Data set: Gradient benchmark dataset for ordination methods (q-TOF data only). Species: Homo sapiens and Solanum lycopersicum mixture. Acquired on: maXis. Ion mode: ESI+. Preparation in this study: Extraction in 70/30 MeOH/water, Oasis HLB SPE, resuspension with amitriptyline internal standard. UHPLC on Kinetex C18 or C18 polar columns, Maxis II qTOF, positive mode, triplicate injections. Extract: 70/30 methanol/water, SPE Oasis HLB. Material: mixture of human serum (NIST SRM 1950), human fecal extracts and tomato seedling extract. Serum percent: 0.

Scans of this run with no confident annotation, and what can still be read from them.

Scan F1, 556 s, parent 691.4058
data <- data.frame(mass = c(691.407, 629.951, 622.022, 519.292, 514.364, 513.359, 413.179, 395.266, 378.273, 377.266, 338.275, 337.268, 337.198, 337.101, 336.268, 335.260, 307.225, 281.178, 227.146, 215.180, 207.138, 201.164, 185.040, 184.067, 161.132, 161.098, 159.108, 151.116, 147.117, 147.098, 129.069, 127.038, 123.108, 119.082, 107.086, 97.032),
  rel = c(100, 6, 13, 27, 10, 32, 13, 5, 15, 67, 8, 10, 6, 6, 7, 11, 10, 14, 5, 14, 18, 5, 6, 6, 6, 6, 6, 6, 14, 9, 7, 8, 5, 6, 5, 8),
  ion = c("C36H60NaO11+ (precursor)", NA, NA, "C27H44NaO8+", NA, "C32H49O5+", NA, "C19H39O8+", NA, "C21H38NaO4+", NA, NA, "C17H30NaO5+", NA, NA, "C21H35O3+", "C17H32NaO3+", NA, NA, "C16H23+", "C13H19O2+", "C15H21+", NA, NA, "C12H17+", NA, NA, NA, "C11H15+", NA, NA, NA, NA, NA, "C8H11+", NA))
-> Best ion formula, uncertain: C36H60NaO11+.

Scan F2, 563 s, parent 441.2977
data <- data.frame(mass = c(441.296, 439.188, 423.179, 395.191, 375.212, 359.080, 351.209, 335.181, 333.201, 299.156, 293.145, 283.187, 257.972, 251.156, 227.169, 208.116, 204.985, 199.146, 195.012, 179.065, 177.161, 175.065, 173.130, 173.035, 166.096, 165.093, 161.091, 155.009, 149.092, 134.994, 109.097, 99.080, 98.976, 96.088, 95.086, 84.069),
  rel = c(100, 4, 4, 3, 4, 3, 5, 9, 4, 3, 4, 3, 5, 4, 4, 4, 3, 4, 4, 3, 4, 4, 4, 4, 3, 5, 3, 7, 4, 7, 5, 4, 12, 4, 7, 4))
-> Best ion formula, uncertain: C26H42NaO4+. A better scan would help confirm this.

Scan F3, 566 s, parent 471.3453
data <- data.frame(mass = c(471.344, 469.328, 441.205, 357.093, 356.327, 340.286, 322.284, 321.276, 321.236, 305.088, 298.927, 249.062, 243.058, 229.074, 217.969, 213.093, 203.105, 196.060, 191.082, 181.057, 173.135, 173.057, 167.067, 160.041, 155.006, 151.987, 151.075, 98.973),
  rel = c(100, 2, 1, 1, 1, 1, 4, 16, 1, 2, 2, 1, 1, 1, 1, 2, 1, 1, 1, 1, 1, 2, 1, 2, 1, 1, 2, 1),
  ion = c("C28H48NaO4+ (precursor)", NA, NA, NA, NA, NA, NA, "C19H38NaO2+", NA, NA, NA, NA, NA, NA, NA, NA, "C11H16NaO2+", NA, NA, NA, NA, "C9H10NaO2+", NA, NA, NA, NA, "C9H11O2+", NA))
-> Best ion formula, uncertain: C28H48NaO4+. A better scan would help confirm this.

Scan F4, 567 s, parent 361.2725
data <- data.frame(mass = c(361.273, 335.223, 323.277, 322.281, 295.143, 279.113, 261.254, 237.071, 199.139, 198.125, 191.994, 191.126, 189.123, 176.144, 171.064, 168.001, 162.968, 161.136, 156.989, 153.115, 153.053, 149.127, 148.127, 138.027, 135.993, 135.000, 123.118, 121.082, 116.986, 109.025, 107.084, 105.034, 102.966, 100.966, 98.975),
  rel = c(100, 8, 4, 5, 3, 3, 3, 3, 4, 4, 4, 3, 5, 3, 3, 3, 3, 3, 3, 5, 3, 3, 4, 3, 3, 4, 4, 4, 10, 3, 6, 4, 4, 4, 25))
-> Composition C21H38NaO3+; not identified further. Another ion of the same compound would help confirm this.

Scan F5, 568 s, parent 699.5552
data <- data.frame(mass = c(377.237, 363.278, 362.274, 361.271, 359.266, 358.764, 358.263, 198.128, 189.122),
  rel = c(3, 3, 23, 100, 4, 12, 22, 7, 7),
  ion = c(NA, NA, NA, "C21H38NaO3+", NA, NA, NA, NA, NA))
-> Best ion formula, uncertain: C42H76NaO6+.

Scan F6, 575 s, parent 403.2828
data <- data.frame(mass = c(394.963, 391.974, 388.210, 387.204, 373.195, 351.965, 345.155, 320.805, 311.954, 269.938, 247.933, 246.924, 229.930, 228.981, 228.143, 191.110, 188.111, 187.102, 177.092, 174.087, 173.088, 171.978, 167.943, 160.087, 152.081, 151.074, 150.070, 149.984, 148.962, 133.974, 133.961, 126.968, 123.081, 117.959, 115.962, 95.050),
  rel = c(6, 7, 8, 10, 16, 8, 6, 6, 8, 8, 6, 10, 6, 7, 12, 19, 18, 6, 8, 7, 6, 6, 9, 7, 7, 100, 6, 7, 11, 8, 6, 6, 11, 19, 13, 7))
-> Fragments with one fitting formula: 174.087 C6H12N3O3+, 160.087 C9H10N3+, 123.081 C8H11O+. No confident formula. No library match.

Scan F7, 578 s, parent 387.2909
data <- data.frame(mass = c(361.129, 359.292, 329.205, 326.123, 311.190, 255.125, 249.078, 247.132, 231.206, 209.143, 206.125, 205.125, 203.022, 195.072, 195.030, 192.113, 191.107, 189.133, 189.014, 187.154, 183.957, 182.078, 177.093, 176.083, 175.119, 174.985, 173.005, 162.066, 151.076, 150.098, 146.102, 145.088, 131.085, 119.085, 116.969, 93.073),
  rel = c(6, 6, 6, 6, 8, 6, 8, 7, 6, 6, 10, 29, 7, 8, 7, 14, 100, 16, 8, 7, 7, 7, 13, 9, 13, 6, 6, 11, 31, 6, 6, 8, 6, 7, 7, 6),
  ion = c(NA, NA, NA, NA, NA, NA, NA, "C15H19O3+", NA, NA, NA, NA, NA, NA, NA, NA, "C12H15O2+", NA, NA, NA, NA, NA, NA, NA, NA, NA, NA, NA, "C9H11O2+", NA, NA, NA, "C10H11+", "C9H11+", NA, NA))
-> Best ion formula, uncertain: C25H39O3+.
Structure candidates for C25H38O3 [M+H]+, most likely first: C=C(C)CCC(C(C)=O)C(C=CC)c1c(OC)cc(CCCCC)cc1OC 10% | C=CC1(CCC=C(C)C)CC(CC(C)C)C2=C(O1)C(C)(C)C(=O)C(C)(C)C2=O 4% | something else 86%

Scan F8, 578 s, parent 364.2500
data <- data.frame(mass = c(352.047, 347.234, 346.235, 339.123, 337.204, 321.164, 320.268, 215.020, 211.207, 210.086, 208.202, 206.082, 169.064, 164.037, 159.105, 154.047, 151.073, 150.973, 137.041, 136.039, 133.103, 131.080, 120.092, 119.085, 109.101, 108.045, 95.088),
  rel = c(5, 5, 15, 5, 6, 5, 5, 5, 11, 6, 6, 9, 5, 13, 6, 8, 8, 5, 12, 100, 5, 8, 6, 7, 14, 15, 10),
  ion = c(NA, NA, NA, NA, NA, NA, NA, NA, "C14H27O+", NA, NA, "C11H12NO3+", NA, NA, NA, NA, NA, NA, NA, "C7H6NO2+", NA, NA, NA, "C9H11+", "C8H13+", "C6H6NO+", NA))
-> Ion C21H34NO4+, likely [M+H]+ of C21H33NO4; structure open.
Structure candidates for C21H33NO4 [M+H]+, most likely first: 2-hydroxy-5-(tetradecanoylamino)benzoic acid, CCCCCCCCCCCCCC(=O)Nc1ccc(O)c(C(=O)O)c1 14% | Anthocidin B, CCCCCCCCCCCCOC(=O)c1cc(O)ccc1NC(C)=O 3% | something else 83%
